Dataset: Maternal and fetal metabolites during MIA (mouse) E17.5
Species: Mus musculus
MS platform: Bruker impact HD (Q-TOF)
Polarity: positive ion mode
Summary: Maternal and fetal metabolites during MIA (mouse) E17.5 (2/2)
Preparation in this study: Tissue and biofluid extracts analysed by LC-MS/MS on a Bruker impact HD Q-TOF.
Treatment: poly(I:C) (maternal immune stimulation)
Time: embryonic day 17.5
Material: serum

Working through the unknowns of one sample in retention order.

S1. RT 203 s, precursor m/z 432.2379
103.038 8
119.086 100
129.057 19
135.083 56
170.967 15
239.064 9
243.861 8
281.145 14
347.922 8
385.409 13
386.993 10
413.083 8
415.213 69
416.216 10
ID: Best ion formula, uncertain: C24H34NO6+. (p = 0.87).
Fragment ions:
m/z 103.038 C4H7O3+
m/z 119.086 C9H11+
m/z 415.213 C24H31O6+

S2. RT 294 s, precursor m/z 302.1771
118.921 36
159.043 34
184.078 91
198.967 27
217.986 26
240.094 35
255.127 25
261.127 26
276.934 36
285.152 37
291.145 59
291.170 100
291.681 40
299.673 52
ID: Precursor loses NH3 to 285.152.

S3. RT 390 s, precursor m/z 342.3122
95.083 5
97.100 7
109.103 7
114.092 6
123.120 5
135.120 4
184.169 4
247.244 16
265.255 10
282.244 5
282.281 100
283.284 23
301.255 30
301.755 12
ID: Candidate ion formulas, none certain: C19H40N3O2+ (score 0.11, explains 45%).

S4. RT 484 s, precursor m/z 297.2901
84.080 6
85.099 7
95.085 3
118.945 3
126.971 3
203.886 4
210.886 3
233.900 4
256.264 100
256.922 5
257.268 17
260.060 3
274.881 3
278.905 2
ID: Candidate ion formulas, none certain: C18H37N2O+ (score 0.21, explains 31%).

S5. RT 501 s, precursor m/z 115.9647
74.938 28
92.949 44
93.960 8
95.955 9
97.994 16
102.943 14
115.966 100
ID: Probably not a sample metabolite as such: nickel adduct ion, NiC2H4NO+. (p = 0.58)

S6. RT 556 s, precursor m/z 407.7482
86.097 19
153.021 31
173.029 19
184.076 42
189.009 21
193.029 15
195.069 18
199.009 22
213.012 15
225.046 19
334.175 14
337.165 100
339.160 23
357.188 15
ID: Not annotated.

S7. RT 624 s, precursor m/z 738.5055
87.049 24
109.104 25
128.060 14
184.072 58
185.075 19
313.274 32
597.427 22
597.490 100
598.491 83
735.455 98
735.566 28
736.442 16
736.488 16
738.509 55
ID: Best ion formula, uncertain: C41H73NO8P+. Class: Glycerophospholipids. (p = 0.87).
Fragment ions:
m/z 184.072 C5H15NO4P+
m/z 313.274 C19H37O3+
m/z 597.427 C34H62O6P+
m/z 597.490 C39H65O4+
m/z 598.491 C35H69NO4P+
m/z 738.509 C41H73NO8P+ (precursor)

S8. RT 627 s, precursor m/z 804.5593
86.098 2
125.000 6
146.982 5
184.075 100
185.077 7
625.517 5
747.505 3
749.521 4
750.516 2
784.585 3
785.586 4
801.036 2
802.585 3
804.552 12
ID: Likely the lipid PC 38:7 (C46H78NO8P, [M+H]+). This scan alone may not settle the call. (p = 0.89).
Fragment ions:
m/z 125.000 C2H6O4P+
m/z 804.552 C46H79NO8P+ (precursor)

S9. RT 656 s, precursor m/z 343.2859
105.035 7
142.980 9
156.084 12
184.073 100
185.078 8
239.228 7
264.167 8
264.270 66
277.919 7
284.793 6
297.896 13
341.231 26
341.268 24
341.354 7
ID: Candidate ion formulas, none certain: C21H35N4+ (score 0.08, explains 35%).

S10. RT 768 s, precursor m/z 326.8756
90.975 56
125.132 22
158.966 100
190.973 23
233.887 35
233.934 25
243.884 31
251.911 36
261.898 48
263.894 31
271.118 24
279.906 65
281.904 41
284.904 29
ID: Unknown.

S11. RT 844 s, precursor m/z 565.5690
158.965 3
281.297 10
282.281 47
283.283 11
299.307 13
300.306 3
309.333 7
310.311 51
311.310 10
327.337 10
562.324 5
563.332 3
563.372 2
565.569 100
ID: [M+H]+ of C36H72N2O2; a weak lead is N-[2-(hexadecanoylamino)ethyl]octadecanamide, CCCCCCCCCCCCCCCCCC(=O)NCCNC(=O)CCCCCCCCCCCCCCC or something close to it. (p = 0.52).
Structure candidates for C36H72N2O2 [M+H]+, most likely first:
N-[2-(hexadecanoylamino)ethyl]octadecanamide, CCCCCCCCCCCCCCCCCC(=O)NCCNC(=O)CCCCCCCCCCCCCCC 43%
something else 57%
Fragment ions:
m/z 281.297 C18H37N2+
m/z 282.281 C18H36NO+
m/z 299.307 C18H39N2O+
m/z 310.311 C20H40NO+
m/z 327.337 C20H43N2O+
m/z 565.569 C36H73N2O2+ (precursor)

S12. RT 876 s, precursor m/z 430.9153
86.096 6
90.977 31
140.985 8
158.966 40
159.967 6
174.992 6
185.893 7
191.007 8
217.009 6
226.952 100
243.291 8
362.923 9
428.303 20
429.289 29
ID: Likely inorganic or metal-containing ion. This scan alone may not settle the call. (p = 0.69)
